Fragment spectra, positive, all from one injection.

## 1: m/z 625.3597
strong (>30%): 468.249 593.333 [C33H45N4O6+] 622.030 623.032
medium (5-30%): 301.155 [C17H21N2O3+] 343.164 [C19H23N2O4+] 344.173 [C22H22N3O+] 345.176 455.986 469.253 477.988 540.006 558.017 594.336
Annotation?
C34H49N4O7+; most likely C34H48N4O7 as [M+H]+. No structure assigned. Class: Tetrapyrroles and derivatives. RT = 3.8 min

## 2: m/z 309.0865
strong (>30%): 263.081 [C16H11N2O2+]
medium (5-30%): 120.081 180.081 [C13H10N+] 181.048 [C9H9O4+] 205.077 [C14H9N2+] 206.084 207.087 217.078 236.085 264.083 269.076 281.092 [C16H13N2O3+] 282.096 309.086 [precursor]
Best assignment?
[M+H]+ of C17H12N2O4, probably Flazin, O=C(O)c1cc2c([nH]c3ccccc32)c(-c2ccc(CO)o2)n1. Class: Harmala alkaloids. RT = 3.8 min.
Ranked candidates for C17H12N2O4 [M+H]+: Flazin, O=C(O)c1cc2c([nH]c3ccccc32)c(-c2ccc(CO)o2)n1 0.76; something else 0.24

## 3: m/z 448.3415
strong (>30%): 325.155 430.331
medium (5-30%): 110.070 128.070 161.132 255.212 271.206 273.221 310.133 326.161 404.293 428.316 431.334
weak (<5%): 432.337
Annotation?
The ion is C27H46NO4+. RT = 3.9 min

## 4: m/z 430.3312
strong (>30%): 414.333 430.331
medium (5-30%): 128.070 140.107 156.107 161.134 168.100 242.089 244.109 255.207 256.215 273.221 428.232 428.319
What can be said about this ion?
Tentative composition C27H44NO3+. RT = 3.9 min

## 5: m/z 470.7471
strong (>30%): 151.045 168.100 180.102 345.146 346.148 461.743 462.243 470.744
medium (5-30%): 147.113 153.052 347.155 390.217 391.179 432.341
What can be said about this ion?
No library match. No formula scored well. RT = 4.0 min

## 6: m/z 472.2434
strong (>30%): 180.103 [C10H14NO2+] 287.140 [C16H19N2O3+] 347.160 412.223 [C23H30N3O4+] 472.247 [precursor]
medium (5-30%): 126.094 269.128 [C16H17N2O2+] 270.116 288.143 329.151 330.134 [C18H20NO5+] 345.142 [C18H21N2O5+] 346.159 348.164
Identity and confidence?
C25H34N3O6+; most likely C25H33N3O6 as [M+H]+. No structure assigned. Class: Tetrapyrroles and derivatives. RT = 4.0 min

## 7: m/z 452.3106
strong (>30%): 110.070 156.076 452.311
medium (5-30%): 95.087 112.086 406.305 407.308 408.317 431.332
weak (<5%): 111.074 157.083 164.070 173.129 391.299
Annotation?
C24H42N3O5+; most likely C24H41N3O5 as [M+H]+. No structure assigned. RT = 4.1 min

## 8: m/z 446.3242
strong (>30%): 128.070 [C6H10NO2+] 156.102 [C8H14NO2+] 273.221 [C19H29O+] 428.316 [C27H42NO3+] 429.316 430.328
medium (5-30%): 107.082 161.132 [C12H17+] 180.103 [C10H14NO2+] 255.211 [C19H27+] 271.204 [C19H27O+] 301.147 431.331 446.331 [precursor]
Best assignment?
Tentative composition C27H44NO4+. RT = 4.1 min

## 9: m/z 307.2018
strong (>30%): 122.096 [C8H12N+] 182.117 [C10H16NO2+]
medium (5-30%): 109.088 126.091 [C7H12NO+] 164.108 [C10H14NO+] 165.092 165.107 183.120 247.180 [C15H23N2O+]
weak (<5%): 108.079 [C7H10N+] 119.085 [C9H11+] 123.099 136.111 [C9H14N+] 248.184
What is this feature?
Tentative composition C17H27N2O3+. RT = 4.1 min

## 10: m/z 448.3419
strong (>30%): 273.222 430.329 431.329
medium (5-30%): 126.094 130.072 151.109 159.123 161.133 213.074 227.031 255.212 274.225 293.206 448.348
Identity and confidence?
The ion is C27H46NO4+. RT = 4.3 min

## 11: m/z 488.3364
strong (>30%): 161.132 [C12H17+] 253.194 [C19H25+] 271.207 [C19H27O+] 273.221 [C19H29O+] 361.175 410.304 [C27H40NO2+] 428.314 [C27H42NO3+] 486.256 488.337 [precursor]
medium (5-30%): 135.081 [C9H11O+] 346.153 381.281 [C26H37O2+] 412.321 [C27H42NO2+] 429.319
Identity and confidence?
C29H46NO5+; most likely C29H45NO5 as [M+H]+. No structure assigned. RT = 4.3 min.
Ranked candidates for C29H45NO5 [M+H]+: CC(=O)OC1CCC2(C)C(CCC3C2CCC2(C)C3CC3OC4(OCC(C)CC4=NO)C(C)C32)C1 0.10; CC(=O)OC1CCC2(C)C(CCC3C2CCC2(C)C3CC3OC4(CC(C)CO4)C(=NO)C(C)C32)C1 0.04; something else 0.86

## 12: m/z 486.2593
strong (>30%): 345.145 [C18H21N2O5+] 346.152 361.176 [C19H25N2O5+] 486.259 [precursor]
medium (5-30%): 180.102 [C10H14NO2+] 182.081 [C9H12NO3+] 271.207 [C19H27O+] 285.124 [C16H17N2O3+] 329.150 362.180 426.237 [C24H32N3O4+] 426.299 428.318 429.316
Best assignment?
C26H36N3O6+; most likely C26H35N3O6 as [M+H]+. No structure assigned. RT = 4.3 min

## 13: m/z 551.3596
strong (>30%): 300.183 301.191 [C18H25N2O2+] 426.276 551.359 [precursor]
medium (5-30%): 299.175 [C18H23N2O2+] 302.194 425.267 [C27H37O4+] 427.279 549.343
Best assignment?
Tentative composition C32H47N4O4+. RT = 4.3 min

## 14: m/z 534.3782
strong (>30%): 299.236 [C21H31O+] 317.247 [C21H33O2+] 427.322 [C28H43O3+] 474.358 [C29H48NO4+] 475.357 534.377 [precursor]
medium (5-30%): 147.116 [C11H15+] 161.131 [C12H17+] 281.229 428.320 445.337 456.347 [C29H46NO3+] 516.365 [C31H50NO5+] 517.367
Identity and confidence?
Tentative composition C31H52NO6+. RT = 4.4 min

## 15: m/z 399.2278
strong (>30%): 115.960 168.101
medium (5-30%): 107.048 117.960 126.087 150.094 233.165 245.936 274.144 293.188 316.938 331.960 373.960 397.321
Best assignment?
The ion is C23H31N2O4+. This scan alone may not settle the call. Much of the strong signal is not assigned to this ion. RT = 4.4 min

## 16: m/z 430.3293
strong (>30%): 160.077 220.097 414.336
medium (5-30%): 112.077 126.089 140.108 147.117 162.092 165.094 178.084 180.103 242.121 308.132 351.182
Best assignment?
Tentative composition C27H44NO3+. This scan alone may not settle the call. RT = 4.5 min

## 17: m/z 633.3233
strong (>30%): 166.089 315.166 633.327 [precursor]
medium (5-30%): 126.088 [C5H13NNaO+] 146.062 180.103 [C10H14NO2+] 187.105 [C6H16N2NaO3+] 256.224 297.156 299.140 316.172 321.150 492.247 510.146
Annotation?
C33H46N4NaO7+; most likely C33H46N4O7 as [M+Na]+. No structure assigned. Another ion of the same compound would help confirm this. RT = 4.6 min

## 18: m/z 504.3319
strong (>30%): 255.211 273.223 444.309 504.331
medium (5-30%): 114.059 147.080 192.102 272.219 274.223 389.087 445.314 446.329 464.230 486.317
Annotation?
Tentative composition C29H46NO6+. RT = 4.6 min

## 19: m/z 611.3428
strong (>30%): 150.092 [C9H12NO+] 168.102 [C9H14NO2+] 180.102 [C10H14NO2+] 275.177 293.188 317.150 [C17H21N2O4+] 484.243 485.245
medium (5-30%): 276.180 294.187 [C20H24NO+] 301.158 [C22H21O+] 302.163 [C20H20N3+] 305.153 [C21H21O2+] 331.166
What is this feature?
C33H47N4O7+; most likely C33H46N4O7 as [M+H]+. No structure assigned. RT = 4.7 min

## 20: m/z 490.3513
strong (>30%): 161.134 271.205 [C19H27O+] 412.318 [C27H42NO2+] 428.314 [C27H42NO3+] 430.331 [C27H44NO3+] 431.332 490.352 [precursor]
medium (5-30%): 255.210 [C19H27+] 273.221 [C19H29O+] 381.279 [C26H37O2+] 383.294 [C26H39O2+] 410.305 [C27H40NO2+] 429.319 488.335
What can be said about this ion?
C29H48NO5+; most likely C29H47NO5 as [M+H]+. No structure assigned. RT = 4.7 min.
Ranked candidates for C29H47NO5 [M+H]+: CC(=O)OC1CC(CO)CNC12OC1CC3C4CCC5CC(O)CCC5(C)C4CCC3(C)C1C2C (in silico) 0.10; CC(=O)OC1CCC2(C)C(CCC3C2CCC2(C)C3CC3OC4(NCC(CO)CC4O)C(C)C32)C1 (in silico) 0.03; something else 0.87

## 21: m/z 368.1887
strong (>30%): 132.011 [C4H6NO2S+] 308.167 [C17H26NO2S+] 322.183 [C18H28NO2S+]
medium (5-30%): 105.069 [C8H9+] 111.025 [C6H7S+] 116.068 119.086 [C9H11+] 131.084 [C10H11+] 158.027 [C6H8NO2S+] 161.131 [C12H17+] 187.148 [C14H19+] 262.163 [C16H24NS+] 324.185 368.186 [precursor]
What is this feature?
C19H30NO4S+; most likely C19H29NO4S as [M+H]+. No structure assigned. RT = 4.7 min

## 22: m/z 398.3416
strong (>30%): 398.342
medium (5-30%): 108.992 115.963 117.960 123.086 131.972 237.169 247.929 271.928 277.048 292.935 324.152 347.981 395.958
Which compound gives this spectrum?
The ion is C27H44NO+. Another ion of the same compound would help confirm this. RT = 4.8 min

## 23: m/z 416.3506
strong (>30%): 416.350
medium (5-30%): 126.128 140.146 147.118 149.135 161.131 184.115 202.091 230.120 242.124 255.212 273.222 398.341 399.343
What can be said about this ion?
Tentatively Tomatidine, CC1CCC2(NC1)OC1CC3C4CCC5CC(O)CCC5(C)C4CCC3(C)C1C2C (C27H45NO2, [M+H]+). RT = 4.9 min

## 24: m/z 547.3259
strong (>30%): 422.243 [C25H32N3O3+] 423.246
medium (5-30%): 255.149 [C16H19N2O+] 256.153 424.252 547.325 [precursor]
Which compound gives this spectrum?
C32H43N4O4+; most likely C32H42N4O4 as [M+H]+. No structure assigned. Class: Tetrapyrroles and derivatives. RT = 4.9 min

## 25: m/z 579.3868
strong (>30%): 273.221 [C19H29O+] 297.123
medium (5-30%): 161.132 [C12H17+] 171.116 [C13H15+] 255.211 [C19H27+] 256.219 274.225 299.139 399.319 417.332 [C27H45O3+] 418.334 465.234 523.240 577.361
What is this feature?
Tentative composition C33H55O8+. RT = 4.9 min.
Ranked candidates: Asparagoside B, CC(CCC1(O)OC2CC3C4CCC5CC(O)CCC5(C)C4CCC3(C)C2C1C)COC1OC(CO)C(O)C(O)C1O as [M+H-H2O]+ 0.09; Timosaponin a1, CC1CCC2(OC1)OC1CC3C4CCC5CC(OC6OC(CO)C(O)C(O)C6O)CCC5(C)C4CCC3(C)C1C2C as [M+H]+ 0.03; something else 0.88

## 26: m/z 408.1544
strong (>30%): 263.081 [C16H11N2O2+]
medium (5-30%): 161.136 206.083 220.111 [C16H14N+] 235.090 264.087 281.093 [C16H13N2O3+] 282.132 291.076 [C17H11N2O3+] 309.088 [C17H13N2O4+] 310.087 [C21H12NO2+] 313.126 362.146 363.129
Best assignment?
C22H22N3O5+; most likely C22H21N3O5 as [M+H]+. No structure assigned. This scan alone may not settle the call. RT = 5.1 min.
Ranked candidates for C22H21N3O5 [M+H]+: CC(C)C(NC(=O)c1cc2c([nH]c3ccccc32)c(-c2ccc(CO)o2)n1)C(=O)O (in silico) 0.15; something else 0.85

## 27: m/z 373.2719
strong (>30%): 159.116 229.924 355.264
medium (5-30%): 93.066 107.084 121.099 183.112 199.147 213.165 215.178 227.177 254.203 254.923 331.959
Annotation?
Tentative composition C24H37O3+. RT = 5.1 min

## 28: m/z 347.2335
strong (>30%): 149.071 [C8H9N2O+] 175.086 [C10H11N2O+] 218.080 [C12H12NO3+] 221.092 [C11H13N2O3+] 287.211 [C18H27N2O+] 347.233 [precursor]
medium (5-30%): 146.062 159.065 161.073 174.054 [C10H8NO2+] 176.090 192.065 [C10H10NO3+] 270.184 [C18H24NO+] 330.208 [C20H28NO3+]
What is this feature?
C20H31N2O3+; most likely C20H30N2O3 as [M+H]+. No structure assigned. RT = 5.2 min

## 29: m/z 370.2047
strong (>30%): 132.012 [C4H6NO2S+] 310.184 [C17H28NO2S+] 324.199 [C18H30NO2S+]
medium (5-30%): 105.071 [C8H9+] 116.070 [C5H10NO2+] 119.082 146.024 160.041 192.032 [C6H10NO4S+] 226.114 229.926 264.178 [C16H26NS+] 311.942 370.207 [precursor]
Identity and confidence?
Tentative composition C19H32NO4S+. RT = 5.3 min

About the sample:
Organism or sample type: Homo sapiens
Acquired on: maXis
Sample: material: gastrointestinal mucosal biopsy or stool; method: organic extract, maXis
Data set: Human dataset
Accession: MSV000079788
